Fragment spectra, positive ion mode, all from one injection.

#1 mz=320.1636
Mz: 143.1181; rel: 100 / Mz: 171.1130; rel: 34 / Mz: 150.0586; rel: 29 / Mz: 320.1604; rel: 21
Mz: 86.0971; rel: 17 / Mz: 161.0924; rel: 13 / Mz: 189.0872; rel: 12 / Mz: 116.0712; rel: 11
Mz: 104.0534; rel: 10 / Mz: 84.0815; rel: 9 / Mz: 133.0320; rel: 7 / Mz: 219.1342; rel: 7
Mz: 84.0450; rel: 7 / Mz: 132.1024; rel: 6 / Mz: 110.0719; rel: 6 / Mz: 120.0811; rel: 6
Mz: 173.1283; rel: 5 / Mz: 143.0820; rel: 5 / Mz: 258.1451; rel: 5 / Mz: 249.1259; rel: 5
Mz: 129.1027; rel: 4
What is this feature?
Candidate ion formulas, none certain: C13H26N3O4S+ 0.81. If right, neutral C13H25N3O4S, [M+H]+. If C13H26N3O4S+: peaks explained: 258.1451 C11H20N3O4+, 219.1342 C9H19N2O4+, 189.0872 C7H13N2O4+, 173.1283 C8H17N2O2+, 171.1130 C8H15N2O2+, 161.0924 C6H13N2O3+, 150.0586 C5H12NO2S+, 143.1181 C7H15N2O+, 143.0820 C6H11N2O2+, 133.0320 C5H9O2S+, 132.1024 C6H14NO2+, 129.1027 C6H13N2O+, 120.0811 C8H10N+, 116.0712 C5H10NO2+, 110.0719 C5H8N3+, 104.0534 C4H10NS+, 86.0971 C5H12N+, 84.0815 C5H10N+, 84.0450 C4H6NO+. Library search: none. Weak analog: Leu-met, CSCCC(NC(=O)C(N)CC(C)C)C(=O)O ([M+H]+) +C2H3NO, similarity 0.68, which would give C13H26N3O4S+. RT 2.1 min.

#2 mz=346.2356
Mz: 86.0971; rel: 100; ann: C5H12N+ / Mz: 199.1808; rel: 48; ann: C11H23N2O+ loss of C5H9NO4 / Mz: 227.1757; rel: 16; ann: C12H23N2O2+ loss of C4H9NO3 / Mz: 229.1185; rel: 11; ann: C10H17N2O4+ loss of C6H15NO
Mz: 217.1550; rel: 11; ann: C10H21N2O3+ loss of C6H11NO2
What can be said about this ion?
[M+H]+ of C16H31N3O5; a weak lead is Leu-Leu-Thr, CC(C)CC(N)C(=O)NC(CC(C)C)C(=O)NC(C(=O)O)C(C)O or something close to it. Likely class: Polypeptides. (p = 0.50). RT 2.5 min.

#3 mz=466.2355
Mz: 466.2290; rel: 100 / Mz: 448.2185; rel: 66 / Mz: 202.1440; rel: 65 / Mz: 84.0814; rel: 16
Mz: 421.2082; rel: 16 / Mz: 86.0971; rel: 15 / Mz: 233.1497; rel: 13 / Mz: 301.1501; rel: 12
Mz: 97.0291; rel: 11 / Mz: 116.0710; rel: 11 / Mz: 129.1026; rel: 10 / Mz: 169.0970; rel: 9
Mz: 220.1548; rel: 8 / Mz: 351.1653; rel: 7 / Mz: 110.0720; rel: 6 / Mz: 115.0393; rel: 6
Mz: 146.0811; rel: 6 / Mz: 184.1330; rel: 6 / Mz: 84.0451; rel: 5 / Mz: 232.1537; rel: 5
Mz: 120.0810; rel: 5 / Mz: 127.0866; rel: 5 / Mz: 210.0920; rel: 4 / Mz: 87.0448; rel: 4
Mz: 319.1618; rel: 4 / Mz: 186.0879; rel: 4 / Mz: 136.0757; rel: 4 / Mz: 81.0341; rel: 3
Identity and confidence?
By mass alone: 146.0811 C6H12NO3+, 129.1026 C6H13N2O+, 120.0810 C8H10N+, 116.0710 C5H10NO2+, 115.0393 C5H7O3+, 97.0291 C5H5O2+, 87.0448 C4H7O2+, 86.0971 C5H12N+, 84.0814 C5H10N+, 84.0451 C4H6NO+, 81.0341 C5H5O+. Possible markers: 86.0971 (leucine or isoleucine immonium), 84.0814 (lysine or pipecolate immonium). No confident formula. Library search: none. RT 2.6 min.

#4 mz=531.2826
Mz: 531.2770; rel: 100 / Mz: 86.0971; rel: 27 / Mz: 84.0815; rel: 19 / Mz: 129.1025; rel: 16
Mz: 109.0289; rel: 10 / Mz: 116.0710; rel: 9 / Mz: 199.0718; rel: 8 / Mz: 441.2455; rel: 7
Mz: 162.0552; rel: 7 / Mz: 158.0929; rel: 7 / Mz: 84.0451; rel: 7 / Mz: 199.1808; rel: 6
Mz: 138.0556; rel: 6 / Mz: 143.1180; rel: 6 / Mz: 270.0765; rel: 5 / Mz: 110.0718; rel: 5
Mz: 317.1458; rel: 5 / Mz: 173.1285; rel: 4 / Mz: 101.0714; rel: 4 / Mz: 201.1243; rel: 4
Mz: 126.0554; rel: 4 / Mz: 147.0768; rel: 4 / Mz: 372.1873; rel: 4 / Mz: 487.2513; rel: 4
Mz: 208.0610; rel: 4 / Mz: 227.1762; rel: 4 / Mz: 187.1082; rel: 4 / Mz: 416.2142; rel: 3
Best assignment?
By mass alone: 158.0929 C6H12N3O2+, 147.0768 C5H11N2O3+, 143.1180 C7H15N2O+, 138.0556 C7H8NO2+, 129.1025 C6H13N2O+, 126.0554 C6H8NO2+, 116.0710 C5H10NO2+, 109.0289 C6H5O2+, 101.0714 C4H9N2O+, 86.0971 C5H12N+, 84.0815 C5H10N+, 84.0451 C4H6NO+. Possible markers: 86.0971 (leucine or isoleucine immonium), 84.0815 (lysine or pipecolate immonium), 84.0451 (glutamate or glutamine fragment). No confident formula. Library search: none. RT 2.6 min.

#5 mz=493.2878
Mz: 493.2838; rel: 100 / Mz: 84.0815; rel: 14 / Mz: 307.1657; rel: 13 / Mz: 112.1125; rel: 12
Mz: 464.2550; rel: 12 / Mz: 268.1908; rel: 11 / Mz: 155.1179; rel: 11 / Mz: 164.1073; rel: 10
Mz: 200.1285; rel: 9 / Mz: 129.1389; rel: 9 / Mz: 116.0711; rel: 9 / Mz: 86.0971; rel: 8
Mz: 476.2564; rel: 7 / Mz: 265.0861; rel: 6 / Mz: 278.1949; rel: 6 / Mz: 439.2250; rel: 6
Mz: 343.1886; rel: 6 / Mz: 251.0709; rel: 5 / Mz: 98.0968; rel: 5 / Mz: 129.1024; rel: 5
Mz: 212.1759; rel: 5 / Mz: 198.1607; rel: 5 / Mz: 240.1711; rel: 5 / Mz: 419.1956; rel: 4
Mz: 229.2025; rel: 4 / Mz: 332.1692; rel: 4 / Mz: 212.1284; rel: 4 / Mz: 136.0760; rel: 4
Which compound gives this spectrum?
By mass alone: 164.1073 C10H14NO+, 136.0760 C8H10NO+, 129.1389 C7H17N2+, 129.1024 C6H13N2O+, 116.0711 C5H10NO2+, 112.1125 C7H14N+, 98.0968 C6H12N+, 86.0971 C5H12N+, 84.0815 C5H10N+. Possible markers: 136.0760 (tyrosine immonium), 86.0971 (leucine or isoleucine immonium), 84.0815 (lysine or pipecolate immonium). No confident formula. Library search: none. RT 2.6 min.

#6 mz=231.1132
Mz: 231.1130; rel: 100; ann: C13H15N2O2+ precursor / Mz: 86.0971; rel: 29 / Mz: 144.0446; rel: 22; ann: C9H6NO+ loss of C4H9NO / Mz: 145.0762; rel: 14; ann: C9H9N2+ loss of C4H6O2
Mz: 213.1025; rel: 13; ann: C13H13N2O+ loss of H2O / Mz: 132.1021; rel: 13 / Mz: 87.0447; rel: 7; ann: C4H7O2+ loss of C9H8N2 / Mz: 118.0655; rel: 5; ann: C8H8N+ loss of C5H7NO2
Mz: 170.0966; rel: 5; ann: C12H12N+ loss of CH3NO2 / Mz: 100.0398; rel: 4; ann: C4H6NO2+ loss of C9H9N / Mz: 158.0965; rel: 3; ann: C11H12N+ loss of C2H3NO2 / Mz: 214.0864; rel: 2; ann: C13H12NO2+ loss of NH3
Mz: 143.1181; rel: 2 / Mz: 130.0653; rel: 2; ann: C9H8N+ loss of C4H7NO2 / Mz: 168.0808; rel: 1; ann: C12H10N+ loss of CH5NO2 / Mz: 188.0702; rel: 1; ann: C11H10NO2+ loss of C2H5N
Mz: 114.0552; rel: 1; ann: C5H8NO2+ loss of C8H7N
Which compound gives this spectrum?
C13H15N2O2+; most likely C13H14N2O2 as [M+H]+. No structure assigned. Likely class: Indoles and derivatives. (p = 0.76). RT 3.0 min.

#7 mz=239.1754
Mz: 239.1756; rel: 100; ann: C13H23N2O2+ precursor / Mz: 169.0974; rel: 11; ann: C8H13N2O2+ loss of C5H10 / Mz: 169.0698; rel: 10 / Mz: 168.0659; rel: 7
Mz: 221.1652; rel: 6; ann: C13H21N2O+ loss of H2O / Mz: 83.0611; rel: 6; ann: C4H7N2+ loss of C9H16O2 / Mz: 153.1389; rel: 6; ann: C9H17N2+ loss of C4H6O2 / Mz: 221.1320; rel: 4
Mz: 84.0816; rel: 3; ann: C5H10N+ loss of C8H13NO2 / Mz: 87.0447; rel: 3; ann: C4H7O2+ loss of C9H16N2 / Mz: 175.1238; rel: 3; ann: C11H15N2+ loss of C2H8O2 / Mz: 151.0866; rel: 2; ann: C8H11N2O+ loss of C5H12O
Mz: 209.1648; rel: 2; ann: C12H21N2O+ loss of CH2O / Mz: 208.1573; rel: 2; ann: C12H20N2O+• / Mz: 179.0899; rel: 2 / Mz: 139.0866; rel: 1; ann: C7H11N2O+ loss of C6H12O
Mz: 181.0842; rel: 1 / Mz: 149.0963; rel: 1; ann: C10H13O+ loss of C3H10N2O / Mz: 193.1360; rel: 1 / Mz: 123.0920; rel: 1; ann: C7H11N2+ loss of C6H12O2
Mz: 151.1229; rel: 1; ann: C9H15N2+ loss of C4H8O2 / Mz: 105.0702; rel: 1; ann: C8H9+ loss of C5H14N2O2 / Mz: 152.0708; rel: 1; ann: C8H10NO2+ loss of C5H13N / Mz: 195.0922; rel: 1
Mz: 197.0927; rel: 1 / Mz: 138.0790; rel: 1 / Mz: 124.0761; rel: 1; ann: C7H10NO+ loss of C6H13NO / Mz: 86.0971; rel: 1; ann: C5H12N+ loss of C8H11NO2
Which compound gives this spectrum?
Best ion formula, uncertain: C13H23N2O2+. (p = 0.76). RT 3.3 min.

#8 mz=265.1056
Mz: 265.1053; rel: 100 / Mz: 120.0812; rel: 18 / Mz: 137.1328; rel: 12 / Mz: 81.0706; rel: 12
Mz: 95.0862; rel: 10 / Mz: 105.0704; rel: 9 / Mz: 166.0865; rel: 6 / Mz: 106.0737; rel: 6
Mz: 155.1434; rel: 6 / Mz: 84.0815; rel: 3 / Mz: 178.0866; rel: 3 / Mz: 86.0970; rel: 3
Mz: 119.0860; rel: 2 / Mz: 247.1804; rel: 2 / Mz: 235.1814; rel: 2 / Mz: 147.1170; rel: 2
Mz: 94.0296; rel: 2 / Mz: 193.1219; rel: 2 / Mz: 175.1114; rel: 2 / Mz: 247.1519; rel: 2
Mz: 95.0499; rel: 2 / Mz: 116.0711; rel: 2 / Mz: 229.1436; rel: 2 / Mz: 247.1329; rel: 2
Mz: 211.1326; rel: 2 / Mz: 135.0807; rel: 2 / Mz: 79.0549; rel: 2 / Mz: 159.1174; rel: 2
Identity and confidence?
By mass alone: 147.1170 C11H15+, 137.1328 C10H17+, 135.0807 C9H11O+, 120.0812 C8H10N+, 119.0860 C9H11+, 116.0711 C5H10NO2+, 105.0704 C8H9+, 95.0862 C7H11+, 95.0499 C6H7O+, 94.0296 C5H4NO+, 86.0970 C5H12N+, 84.0815 C5H10N+, 81.0706 C6H9+, 79.0549 C6H7+. Possible markers: 120.0812 (phenylalanine immonium), 86.0970 (leucine or isoleucine immonium), 84.0815 (lysine or pipecolate immonium). No confident formula. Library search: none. RT 3.4 min.

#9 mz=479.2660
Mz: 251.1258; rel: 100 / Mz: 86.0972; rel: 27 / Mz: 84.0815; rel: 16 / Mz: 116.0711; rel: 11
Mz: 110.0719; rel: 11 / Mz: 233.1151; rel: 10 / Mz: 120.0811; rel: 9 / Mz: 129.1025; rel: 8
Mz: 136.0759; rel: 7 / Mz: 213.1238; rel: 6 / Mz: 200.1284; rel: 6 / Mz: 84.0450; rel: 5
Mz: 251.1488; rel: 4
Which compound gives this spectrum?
By mass alone: 136.0759 C8H10NO+, 129.1025 C6H13N2O+, 120.0811 C8H10N+, 116.0711 C5H10NO2+, 86.0972 C5H12N+, 84.0815 C5H10N+. Possible markers: 86.0972 (leucine or isoleucine immonium), 84.0815 (lysine or pipecolate immonium). No confident formula. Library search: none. RT 3.5 min.

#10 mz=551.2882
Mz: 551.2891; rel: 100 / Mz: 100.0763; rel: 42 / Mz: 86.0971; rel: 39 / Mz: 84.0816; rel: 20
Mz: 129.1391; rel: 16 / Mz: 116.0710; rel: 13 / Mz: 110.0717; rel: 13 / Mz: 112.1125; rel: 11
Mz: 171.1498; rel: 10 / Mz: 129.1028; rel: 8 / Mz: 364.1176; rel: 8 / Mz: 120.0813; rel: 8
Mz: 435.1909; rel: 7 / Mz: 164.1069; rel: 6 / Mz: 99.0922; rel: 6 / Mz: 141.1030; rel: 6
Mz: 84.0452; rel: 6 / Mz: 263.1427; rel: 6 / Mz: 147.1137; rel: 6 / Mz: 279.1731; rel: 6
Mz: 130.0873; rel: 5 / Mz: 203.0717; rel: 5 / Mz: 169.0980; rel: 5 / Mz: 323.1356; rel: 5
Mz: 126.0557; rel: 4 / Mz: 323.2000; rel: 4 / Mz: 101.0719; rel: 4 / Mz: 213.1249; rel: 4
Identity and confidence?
By mass alone: 171.1498 C9H19N2O+, 169.0980 C8H13N2O2+, 147.1137 C6H15N2O2+, 141.1030 C7H13N2O+, 130.0873 C6H12NO2+, 129.1391 C7H17N2+, 129.1028 C6H13N2O+, 126.0557 C6H8NO2+, 120.0813 C8H10N+, 116.0710 C5H10NO2+, 112.1125 C7H14N+, 110.0717 C5H8N3+, 101.0719 C4H9N2O+, 100.0763 C5H10NO+, 99.0922 C5H11N2+, 86.0971 C5H12N+, 84.0816 C5H10N+, 84.0452 C4H6NO+. Possible markers: 120.0813 (phenylalanine immonium), 110.0717 (histidine immonium), 86.0971 (leucine or isoleucine immonium). Candidate ion formulas, none certain: C30H39N4O6+ 0.10. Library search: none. RT 3.5 min.

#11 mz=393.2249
Mz: 309.1812; rel: 100; ann: C16H25N2O4+ loss of CH8O4 / Mz: 357.2034; rel: 42; ann: C17H29N2O6+ loss of 2 H2O / Mz: 339.1915; rel: 29; ann: C17H27N2O5+ loss of 3 H2O / Mz: 150.0916; rel: 26; ann: C9H12NO+
Mz: 162.0551; rel: 22; ann: C9H8NO2+ / Mz: 86.0971; rel: 21; ann: C5H12N+ / Mz: 216.1233; rel: 21; ann: C10H18NO4+ loss of C7H15NO4 / Mz: 208.0607; rel: 20; ann: C10H10NO4+ loss of C7H23NO4
Mz: 210.1127; rel: 18; ann: C11H16NO3+ loss of C6H17NO5 / Mz: 375.2144; rel: 18; ann: C17H31N2O7+ loss of H2O / Mz: 231.1707; rel: 17; ann: C11H23N2O3+ loss of C6H10O5 / Mz: 88.1127; rel: 15; ann: C5H14N+
Mz: 182.1178; rel: 12; ann: C10H16NO2+ / Mz: 198.1127; rel: 11; ann: C10H16NO3+ loss of C7H17NO5 / Mz: 84.0814; rel: 10; ann: C5H10N+ / Mz: 164.1072; rel: 10; ann: C10H14NO+
Mz: 190.0502; rel: 10; ann: C10H8NO3+ / Mz: 120.0812; rel: 8; ann: C8H10N+ / Mz: 180.1020; rel: 8; ann: C10H14NO2+ / Mz: 116.0710; rel: 8; ann: C5H10NO2+
Mz: 99.0447; rel: 8; ann: C5H7O2+ / Mz: 263.1754; rel: 7; ann: C15H23N2O2+ loss of C2H10O6 / Mz: 129.1026; rel: 5; ann: C6H13N2O+ / Mz: 186.1489; rel: 4; ann: C10H20NO2+
Mz: 321.1811; rel: 4; ann: C17H25N2O4+ loss of H8O4 / Mz: 258.1335; rel: 4; ann: C12H20NO5+ loss of C5H13NO3 / Mz: 311.1979; rel: 4; ann: C16H27N2O4+ loss of CH6O4 / Mz: 132.1020; rel: 4; ann: C6H14NO2+
What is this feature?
C17H33N2O8+; most likely C17H32N2O8 as [M+H]+. No structure assigned. A better scan would help confirm this. (p = 0.71). RT 3.6 min.

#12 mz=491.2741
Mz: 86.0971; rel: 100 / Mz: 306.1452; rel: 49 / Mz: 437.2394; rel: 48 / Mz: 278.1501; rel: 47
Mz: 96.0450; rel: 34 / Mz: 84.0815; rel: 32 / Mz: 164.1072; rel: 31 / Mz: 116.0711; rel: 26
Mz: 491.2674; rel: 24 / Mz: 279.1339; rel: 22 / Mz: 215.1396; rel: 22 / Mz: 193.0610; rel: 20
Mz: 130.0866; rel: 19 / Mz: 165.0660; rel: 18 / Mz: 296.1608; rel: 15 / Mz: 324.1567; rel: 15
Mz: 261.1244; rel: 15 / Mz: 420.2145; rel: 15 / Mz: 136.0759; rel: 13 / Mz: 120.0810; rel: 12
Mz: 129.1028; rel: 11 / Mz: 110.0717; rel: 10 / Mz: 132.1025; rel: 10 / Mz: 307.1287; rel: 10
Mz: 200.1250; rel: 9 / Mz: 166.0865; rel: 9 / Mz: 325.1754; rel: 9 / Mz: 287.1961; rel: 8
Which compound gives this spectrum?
By mass alone: 136.0759 C8H10NO+, 132.1025 C6H14NO2+, 130.0866 C6H12NO2+, 129.1028 C6H13N2O+, 120.0810 C8H10N+, 116.0711 C5H10NO2+, 110.0717 C5H8N3+, 96.0450 C5H6NO+, 86.0971 C5H12N+, 84.0815 C5H10N+. Possible markers: 86.0971 (leucine or isoleucine immonium), 84.0815 (lysine or pipecolate immonium). No confident formula. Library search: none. RT 3.7 min.

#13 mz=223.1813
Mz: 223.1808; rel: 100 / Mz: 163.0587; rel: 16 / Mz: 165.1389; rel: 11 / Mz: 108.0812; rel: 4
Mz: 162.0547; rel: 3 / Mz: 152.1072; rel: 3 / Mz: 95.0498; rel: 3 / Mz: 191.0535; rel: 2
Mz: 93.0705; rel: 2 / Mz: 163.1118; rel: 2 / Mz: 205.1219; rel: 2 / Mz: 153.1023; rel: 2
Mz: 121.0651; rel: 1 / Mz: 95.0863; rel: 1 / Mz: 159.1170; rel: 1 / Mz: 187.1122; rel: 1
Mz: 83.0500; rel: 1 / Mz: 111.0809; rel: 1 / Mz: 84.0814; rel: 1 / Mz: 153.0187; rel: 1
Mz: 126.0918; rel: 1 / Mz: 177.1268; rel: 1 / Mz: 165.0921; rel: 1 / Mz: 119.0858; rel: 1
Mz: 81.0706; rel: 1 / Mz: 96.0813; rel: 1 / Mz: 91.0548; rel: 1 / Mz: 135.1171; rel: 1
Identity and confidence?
By mass alone: 165.1389 C10H17N2+, 152.1072 C9H14NO+, 126.0918 C7H12NO+, 121.0651 C8H9O+, 119.0858 C9H11+, 111.0809 C7H11O+, 108.0812 C7H10N+, 96.0813 C6H10N+, 95.0863 C7H11+, 95.0498 C6H7O+, 93.0705 C7H9+, 91.0548 C7H7+, 84.0814 C5H10N+, 83.0500 C5H7O+, 81.0706 C6H9+. No confident formula. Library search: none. RT 3.8 min.

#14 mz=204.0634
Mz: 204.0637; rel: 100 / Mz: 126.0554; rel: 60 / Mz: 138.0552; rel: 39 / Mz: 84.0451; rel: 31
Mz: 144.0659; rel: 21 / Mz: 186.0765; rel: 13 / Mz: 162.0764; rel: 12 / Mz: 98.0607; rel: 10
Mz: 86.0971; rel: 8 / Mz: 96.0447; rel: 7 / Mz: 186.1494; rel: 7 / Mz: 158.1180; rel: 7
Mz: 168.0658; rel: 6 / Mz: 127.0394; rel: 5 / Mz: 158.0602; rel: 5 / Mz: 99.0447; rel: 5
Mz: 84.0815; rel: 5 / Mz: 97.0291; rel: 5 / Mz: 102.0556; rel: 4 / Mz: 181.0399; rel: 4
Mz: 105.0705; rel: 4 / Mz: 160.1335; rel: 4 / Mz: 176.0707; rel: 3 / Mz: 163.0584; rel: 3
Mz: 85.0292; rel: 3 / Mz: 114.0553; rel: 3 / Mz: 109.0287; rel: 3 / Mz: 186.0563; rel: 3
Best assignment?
By mass alone: 168.0658 C8H10NO3+, 138.0552 C7H8NO2+, 127.0394 C6H7O3+, 126.0554 C6H8NO2+, 105.0705 C8H9+, 102.0556 C4H8NO2+, 99.0447 C5H7O2+, 98.0607 C5H8NO+, 97.0291 C5H5O2+, 96.0447 C5H6NO+, 84.0815 C5H10N+, 84.0451 C4H6NO+. Possible markers: 84.0451 (glutamate or glutamine fragment). Candidate ion formulas, none certain: C9H11NNaO3+ 0.13. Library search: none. RT 3.9 min.

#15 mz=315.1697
Mz: 315.1711; rel: 100; ann: C18H23N2O3+ precursor / Mz: 225.0760; rel: 46 / Mz: 297.1593; rel: 21; ann: C18H21N2O2+ loss of H2O / Mz: 105.0704; rel: 19; ann: C8H9+
Mz: 179.0705; rel: 16; ann: C10H11O3+ loss of C8H12N2 / Mz: 166.0865; rel: 15; ann: C9H12NO2+ loss of C9H11NO / Mz: 251.0917; rel: 12 / Mz: 283.1081; rel: 8
Mz: 156.0658; rel: 7; ann: C7H10NO3+ loss of C11H13N / Mz: 209.0809; rel: 6 / Mz: 138.0551; rel: 6; ann: C7H8NO2+ loss of C11H15NO / Mz: 84.0815; rel: 6; ann: C5H10N+
Mz: 280.1300; rel: 5 / Mz: 86.0972; rel: 5; ann: C5H12N+ / Mz: 151.0755; rel: 5; ann: C9H11O2+ loss of C9H12N2O / Mz: 136.0760; rel: 4; ann: C8H10NO+ loss of C10H13NO2
Mz: 269.1029; rel: 3 / Mz: 116.0711; rel: 3; ann: C5H10NO2+ loss of C13H13NO / Mz: 120.0811; rel: 3; ann: C8H10N+ loss of C10H13NO3 / Mz: 137.0600; rel: 3; ann: C8H9O2+ loss of C10H14N2O
Mz: 165.0548; rel: 3; ann: C9H9O3+ loss of C9H14N2 / Mz: 80.0502; rel: 3; ann: C5H6N+ / Mz: 156.1023; rel: 3; ann: C8H14NO2+ loss of C10H9NO / Mz: 211.1237; rel: 2; ann: C14H15N2+ loss of C4H8O3
Mz: 132.0808; rel: 2; ann: C9H10N+ loss of C9H13NO3 / Mz: 89.0427; rel: 2 / Mz: 87.0446; rel: 2; ann: C4H7O2+
What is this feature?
The ion is C18H23N2O3+. (p = 0.98). RT 4.0 min.

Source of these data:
Sample origin: Mus musculus
Acquired on: Q Exactive
Study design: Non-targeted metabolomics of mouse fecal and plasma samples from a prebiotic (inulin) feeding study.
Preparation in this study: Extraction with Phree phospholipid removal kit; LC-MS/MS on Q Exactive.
Extract: Phree phospholipid removal kit
Material: feces
Treatment: inulin prebiotic
Data set: Plasma and Fecal Samples
